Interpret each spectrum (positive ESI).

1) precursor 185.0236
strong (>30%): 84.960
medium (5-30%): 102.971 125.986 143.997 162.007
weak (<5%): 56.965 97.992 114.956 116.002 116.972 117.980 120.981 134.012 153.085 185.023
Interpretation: Reads as calcium adduct ion (CaC5H9N2O3+). Estimated probability 0.93. It comes off at 291 s.

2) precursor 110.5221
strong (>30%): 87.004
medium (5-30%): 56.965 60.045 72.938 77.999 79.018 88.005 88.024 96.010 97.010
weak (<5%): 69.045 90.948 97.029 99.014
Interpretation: Not annotated. It comes off at 296 s.

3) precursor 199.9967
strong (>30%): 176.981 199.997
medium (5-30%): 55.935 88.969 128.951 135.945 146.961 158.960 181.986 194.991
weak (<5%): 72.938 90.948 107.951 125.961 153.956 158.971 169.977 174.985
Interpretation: Reads as inorganic or metal-containing ion. Estimated probability 0.80. It comes off at 285 s.

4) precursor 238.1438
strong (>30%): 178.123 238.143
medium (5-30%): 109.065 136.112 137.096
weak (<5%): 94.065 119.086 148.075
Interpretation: Ion C13H20NO3+, likely [M+H]+ of C13H19NO3; structure open. Likely class: Azoles. Estimated probability 0.88. It comes off at 284 s.
Annotated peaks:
  109.065 C7H9O+ loss of C6H11NO2
  119.086 C9H11+ loss of C4H9NO3
  136.112 C9H14N+ loss of C4H6O3
  137.096 C9H13O+ loss of C4H7NO2
  178.123 C11H16NO+ loss of C2H4O2
  238.143 C13H20NO3+ (precursor)

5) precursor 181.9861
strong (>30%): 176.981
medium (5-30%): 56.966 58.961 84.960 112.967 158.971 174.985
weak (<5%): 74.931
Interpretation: Reads as inorganic or metal-containing ion. Estimated probability 0.80. It comes off at 293 s.

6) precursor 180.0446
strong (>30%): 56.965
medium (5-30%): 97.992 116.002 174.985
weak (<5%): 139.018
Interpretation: Reads as calcium adduct ion (CaC6H10N3O+). Estimated probability 0.59. It comes off at 296 s.

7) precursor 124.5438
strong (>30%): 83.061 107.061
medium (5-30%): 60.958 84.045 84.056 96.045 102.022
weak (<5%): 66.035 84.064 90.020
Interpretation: Unknown. It comes off at 295 s.

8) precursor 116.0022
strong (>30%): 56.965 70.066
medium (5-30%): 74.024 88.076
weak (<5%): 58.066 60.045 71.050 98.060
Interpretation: No confident match or formula. It comes off at 293 s.

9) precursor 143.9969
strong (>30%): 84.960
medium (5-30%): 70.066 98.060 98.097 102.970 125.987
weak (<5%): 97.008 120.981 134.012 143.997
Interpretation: Reads as calcium adduct ion (CaC4H5N2Na+). This scan alone may not settle the call. Estimated probability 0.78. It comes off at 286 s.

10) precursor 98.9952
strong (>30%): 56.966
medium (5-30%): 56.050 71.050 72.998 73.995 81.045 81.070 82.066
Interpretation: Reads as inorganic or metal-containing ion. This scan alone may not settle the call. Estimated probability 0.78. It comes off at 290 s.

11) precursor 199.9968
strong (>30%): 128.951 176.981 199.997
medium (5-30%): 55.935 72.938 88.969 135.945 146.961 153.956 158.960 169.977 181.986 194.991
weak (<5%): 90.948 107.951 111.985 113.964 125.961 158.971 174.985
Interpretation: Reads as inorganic or metal-containing ion. Estimated probability 0.80. It comes off at 296 s.

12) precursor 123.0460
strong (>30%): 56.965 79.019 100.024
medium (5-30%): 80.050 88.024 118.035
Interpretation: Small ions: 79.019 C5H3O+. It comes off at 294 s.

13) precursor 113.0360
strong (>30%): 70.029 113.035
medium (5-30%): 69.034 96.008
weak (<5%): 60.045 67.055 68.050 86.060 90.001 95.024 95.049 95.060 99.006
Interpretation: [M+H]+ of C4H4N2O2; best candidate, uncertain: Uracil, O=c1cc[nH]c(=O)[nH]1. Estimated probability 0.52. It comes off at 289 s.
Annotated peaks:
  70.029 C3H4NO+ loss of HNCO
  95.024 C4H3N2O+ loss of H2O
  96.008 C4H2NO2+ loss of NH3
  113.035 C4H5N2O2+ (precursor)
Candidates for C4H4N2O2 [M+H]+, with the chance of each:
  Uracil, O=c1cc[nH]c(=O)[nH]1: 0.52
  none of these: 0.48

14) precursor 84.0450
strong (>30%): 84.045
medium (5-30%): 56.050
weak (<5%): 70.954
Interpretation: Ion C4H6NO+, likely [M+H]+ of C4H5NO; structure open. Estimated probability 0.75. It comes off at 292 s.
Annotated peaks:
  56.050 C3H6N+ loss of CO
  84.045 C4H6NO+ (precursor)

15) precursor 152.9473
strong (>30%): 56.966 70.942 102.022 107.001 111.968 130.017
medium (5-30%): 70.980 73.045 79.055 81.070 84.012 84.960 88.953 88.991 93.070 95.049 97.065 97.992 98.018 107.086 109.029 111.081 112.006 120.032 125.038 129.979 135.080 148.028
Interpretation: Unknown. It comes off at 290 s.

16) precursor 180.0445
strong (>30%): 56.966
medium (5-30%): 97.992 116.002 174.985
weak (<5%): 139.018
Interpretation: Reads as calcium adduct ion (CaC6H10N3O+). Estimated probability 0.59. It comes off at 285 s.

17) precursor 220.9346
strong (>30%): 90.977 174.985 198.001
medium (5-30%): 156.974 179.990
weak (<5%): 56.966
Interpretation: Reads as inorganic or metal-containing ion. Estimated probability 0.80. It comes off at 288 s.

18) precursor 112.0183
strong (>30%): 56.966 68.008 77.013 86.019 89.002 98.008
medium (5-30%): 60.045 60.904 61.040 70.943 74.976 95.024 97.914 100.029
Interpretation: Small ions: 60.045 C2H6NO+. It comes off at 290 s.

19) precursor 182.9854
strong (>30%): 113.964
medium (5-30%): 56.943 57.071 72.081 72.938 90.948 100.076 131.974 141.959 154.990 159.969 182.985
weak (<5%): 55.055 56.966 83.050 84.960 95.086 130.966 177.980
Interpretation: Reads as iron adduct ion (FeC5H7N2O2+). Estimated probability 0.82. It comes off at 288 s.

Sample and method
Mass spectrometer: Q Exactive Plus
Run details: setting: city: Tulsa; material: backyard soil; state: OK; method: C18 reverse phase, positive mode, Q Exactive Plus; extract: methanol/dichloromethane/ethyl acetate/acetonitrile 1:1:1:1
Project: Universtiy of Oklahoma USA soils 2019
Repository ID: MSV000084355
